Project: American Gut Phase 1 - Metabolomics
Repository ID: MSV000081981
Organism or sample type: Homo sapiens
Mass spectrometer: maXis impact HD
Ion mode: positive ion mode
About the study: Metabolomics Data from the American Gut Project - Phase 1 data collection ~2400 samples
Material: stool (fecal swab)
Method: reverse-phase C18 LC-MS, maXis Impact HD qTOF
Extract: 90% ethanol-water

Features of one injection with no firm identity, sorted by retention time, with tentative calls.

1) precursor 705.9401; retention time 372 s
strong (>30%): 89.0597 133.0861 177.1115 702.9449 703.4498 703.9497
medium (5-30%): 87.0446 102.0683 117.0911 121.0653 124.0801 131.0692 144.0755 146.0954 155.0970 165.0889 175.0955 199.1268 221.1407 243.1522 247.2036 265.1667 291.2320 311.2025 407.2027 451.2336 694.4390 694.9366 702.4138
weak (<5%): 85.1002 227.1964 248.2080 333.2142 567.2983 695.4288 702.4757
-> Small ions: 133.0861 C6H13O3+, 121.0653 C8H9O+, 117.0911 C6H13O2+, 89.0597 C4H9O2+, 87.0446 C4H7O2+. No confident formula. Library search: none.

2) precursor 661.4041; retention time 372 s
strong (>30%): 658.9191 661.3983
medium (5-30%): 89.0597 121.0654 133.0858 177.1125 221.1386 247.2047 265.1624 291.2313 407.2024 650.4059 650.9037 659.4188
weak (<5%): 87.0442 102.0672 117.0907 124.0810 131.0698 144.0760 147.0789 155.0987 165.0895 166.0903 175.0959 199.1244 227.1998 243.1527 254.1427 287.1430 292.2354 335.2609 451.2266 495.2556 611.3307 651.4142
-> Small ions: 133.0858 C6H13O3+, 121.0654 C8H9O+, 117.0907 C6H13O2+, 89.0597 C4H9O2+, 87.0442 C4H7O2+. No confident formula. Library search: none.

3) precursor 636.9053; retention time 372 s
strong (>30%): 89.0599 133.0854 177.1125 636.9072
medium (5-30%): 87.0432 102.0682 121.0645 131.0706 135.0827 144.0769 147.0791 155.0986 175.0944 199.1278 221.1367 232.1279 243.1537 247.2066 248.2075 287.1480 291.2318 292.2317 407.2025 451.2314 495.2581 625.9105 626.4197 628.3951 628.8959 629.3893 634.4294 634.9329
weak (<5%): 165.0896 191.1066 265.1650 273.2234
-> Small ions: 144.0769 C5H10N3O2+, 131.0706 C6H11O3+, 121.0645 C8H9O+, 89.0599 C4H9O2+. No confident formula. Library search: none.

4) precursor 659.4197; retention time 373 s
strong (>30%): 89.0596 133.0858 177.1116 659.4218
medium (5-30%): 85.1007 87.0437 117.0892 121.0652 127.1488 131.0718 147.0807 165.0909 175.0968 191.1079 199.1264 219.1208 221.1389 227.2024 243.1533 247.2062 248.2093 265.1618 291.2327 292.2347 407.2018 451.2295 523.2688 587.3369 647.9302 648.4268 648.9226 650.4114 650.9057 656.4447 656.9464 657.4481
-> Small ions: 133.0858 C6H13O3+, 121.0652 C8H9O+, 89.0596 C4H9O2+, 87.0437 C4H7O2+, 85.1007 C6H13+. Formula candidates: C31H63O14+, score 0.19. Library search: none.

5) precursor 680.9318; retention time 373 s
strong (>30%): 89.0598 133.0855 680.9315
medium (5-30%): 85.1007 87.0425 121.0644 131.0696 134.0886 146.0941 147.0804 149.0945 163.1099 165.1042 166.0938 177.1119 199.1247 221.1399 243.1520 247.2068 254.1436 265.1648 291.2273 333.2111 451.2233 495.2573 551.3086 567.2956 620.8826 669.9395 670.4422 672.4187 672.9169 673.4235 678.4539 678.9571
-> Small ions: 133.0855 C6H13O3+, 121.0644 C8H9O+, 89.0598 C4H9O2+, 85.1007 C6H13+. No confident formula. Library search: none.

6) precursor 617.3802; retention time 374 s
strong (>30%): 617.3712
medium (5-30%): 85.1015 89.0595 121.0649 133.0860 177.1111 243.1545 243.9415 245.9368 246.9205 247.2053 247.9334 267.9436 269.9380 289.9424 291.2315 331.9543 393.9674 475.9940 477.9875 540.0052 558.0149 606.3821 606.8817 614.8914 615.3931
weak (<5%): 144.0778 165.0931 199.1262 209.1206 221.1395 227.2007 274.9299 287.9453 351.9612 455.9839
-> Small ions: 133.0860 C6H13O3+, 121.0649 C8H9O+, 89.0595 C4H9O2+, 85.1015 C6H13+. No confident formula. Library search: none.

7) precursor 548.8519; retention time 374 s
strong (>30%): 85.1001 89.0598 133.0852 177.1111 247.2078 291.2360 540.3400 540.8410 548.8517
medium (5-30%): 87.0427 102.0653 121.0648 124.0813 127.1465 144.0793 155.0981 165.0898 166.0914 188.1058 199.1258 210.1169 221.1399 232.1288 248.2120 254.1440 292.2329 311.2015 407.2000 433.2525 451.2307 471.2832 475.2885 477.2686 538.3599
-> Small ions: 121.0648 C8H9O+, 89.0598 C4H9O2+. No confident formula. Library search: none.

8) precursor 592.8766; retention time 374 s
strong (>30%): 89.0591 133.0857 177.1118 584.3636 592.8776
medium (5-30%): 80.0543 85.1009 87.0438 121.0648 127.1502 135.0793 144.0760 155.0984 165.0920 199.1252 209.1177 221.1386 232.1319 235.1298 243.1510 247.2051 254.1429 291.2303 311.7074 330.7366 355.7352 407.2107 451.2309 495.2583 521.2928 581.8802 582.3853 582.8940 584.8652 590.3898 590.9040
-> Small ions: 133.0857 C6H13O3+, 121.0648 C8H9O+, 89.0591 C4H9O2+, 87.0438 C4H7O2+, 85.1009 C6H13+. No confident formula. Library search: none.

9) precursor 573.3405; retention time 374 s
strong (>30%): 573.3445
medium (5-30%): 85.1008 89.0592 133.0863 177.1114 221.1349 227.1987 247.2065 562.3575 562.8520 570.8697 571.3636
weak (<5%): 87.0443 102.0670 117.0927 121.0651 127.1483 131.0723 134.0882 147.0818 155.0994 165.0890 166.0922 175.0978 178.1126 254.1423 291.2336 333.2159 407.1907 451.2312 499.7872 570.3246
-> Small ions: 133.0863 C6H13O3+, 127.1483 C9H19+, 121.0651 C8H9O+, 89.0592 C4H9O2+, 87.0443 C4H7O2+, 85.1008 C6H13+. No confident formula. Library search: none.

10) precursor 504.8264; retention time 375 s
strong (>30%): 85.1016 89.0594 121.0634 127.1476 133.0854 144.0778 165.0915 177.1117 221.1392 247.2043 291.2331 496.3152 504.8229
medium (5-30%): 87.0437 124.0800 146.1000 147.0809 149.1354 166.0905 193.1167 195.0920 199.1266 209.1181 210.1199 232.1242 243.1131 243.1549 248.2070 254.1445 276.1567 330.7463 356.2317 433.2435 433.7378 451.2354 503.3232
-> Small ions: 165.0915 C10H13O2+, 127.1476 C9H19+, 89.0594 C4H9O2+, 87.0437 C4H7O2+, 85.1016 C6H13+. No confident formula. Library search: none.

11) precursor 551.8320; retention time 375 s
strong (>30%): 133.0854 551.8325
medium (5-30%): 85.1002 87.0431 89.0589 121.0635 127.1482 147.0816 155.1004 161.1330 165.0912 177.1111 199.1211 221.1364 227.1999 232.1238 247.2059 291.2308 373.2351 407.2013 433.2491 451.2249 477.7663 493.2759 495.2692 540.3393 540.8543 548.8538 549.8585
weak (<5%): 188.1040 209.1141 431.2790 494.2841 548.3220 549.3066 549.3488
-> Small ions: 165.0912 C10H13O2+, 161.1330 C12H17+, 127.1482 C9H19+. No confident formula. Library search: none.

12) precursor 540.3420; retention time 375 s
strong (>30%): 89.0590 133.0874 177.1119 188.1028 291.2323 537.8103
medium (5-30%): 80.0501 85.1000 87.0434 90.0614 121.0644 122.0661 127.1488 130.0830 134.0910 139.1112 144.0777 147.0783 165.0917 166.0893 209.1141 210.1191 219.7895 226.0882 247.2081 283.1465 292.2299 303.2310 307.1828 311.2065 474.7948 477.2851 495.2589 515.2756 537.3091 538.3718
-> Small ions: 121.0644 C8H9O+, 80.0501 C5H6N+. No confident formula. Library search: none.

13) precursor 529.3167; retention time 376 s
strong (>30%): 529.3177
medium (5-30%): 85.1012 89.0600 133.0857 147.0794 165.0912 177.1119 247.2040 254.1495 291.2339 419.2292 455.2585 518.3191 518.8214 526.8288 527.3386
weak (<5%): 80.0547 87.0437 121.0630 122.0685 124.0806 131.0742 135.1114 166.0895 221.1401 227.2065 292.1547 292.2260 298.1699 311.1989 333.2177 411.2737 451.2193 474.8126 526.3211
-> Small ions: 165.0912 C10H13O2+, 133.0857 C6H13O3+, 89.0600 C4H9O2+, 87.0437 C4H7O2+, 85.1012 C6H13+. No confident formula. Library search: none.

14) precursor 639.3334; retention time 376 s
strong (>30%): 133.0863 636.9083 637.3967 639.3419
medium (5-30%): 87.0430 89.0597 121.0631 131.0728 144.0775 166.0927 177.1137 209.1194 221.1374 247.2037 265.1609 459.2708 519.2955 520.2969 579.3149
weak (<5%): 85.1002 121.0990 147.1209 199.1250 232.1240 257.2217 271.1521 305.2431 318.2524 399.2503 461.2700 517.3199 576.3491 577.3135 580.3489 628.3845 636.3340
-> Losses from the precursor: C6H12O6 to 459.2708. Small ions: 133.0863 C6H13O3+, 89.0597 C4H9O2+. No confident formula. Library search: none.

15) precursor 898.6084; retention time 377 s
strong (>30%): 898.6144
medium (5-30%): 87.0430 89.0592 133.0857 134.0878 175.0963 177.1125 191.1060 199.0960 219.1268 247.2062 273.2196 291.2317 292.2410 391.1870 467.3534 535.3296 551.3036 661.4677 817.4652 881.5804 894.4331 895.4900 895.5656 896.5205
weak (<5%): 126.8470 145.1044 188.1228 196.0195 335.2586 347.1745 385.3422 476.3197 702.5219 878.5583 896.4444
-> Likely formula C45H84O16 ([M+NH4]+, ion C45H88NO16+).

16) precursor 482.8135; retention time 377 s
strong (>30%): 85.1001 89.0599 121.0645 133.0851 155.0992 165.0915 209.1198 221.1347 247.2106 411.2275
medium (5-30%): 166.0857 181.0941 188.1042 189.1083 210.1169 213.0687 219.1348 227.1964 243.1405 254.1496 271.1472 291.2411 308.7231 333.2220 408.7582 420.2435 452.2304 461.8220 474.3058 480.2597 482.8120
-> Small ions: 165.0915 C10H13O2+, 121.0645 C8H9O+, 89.0599 C4H9O2+. No confident formula. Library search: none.
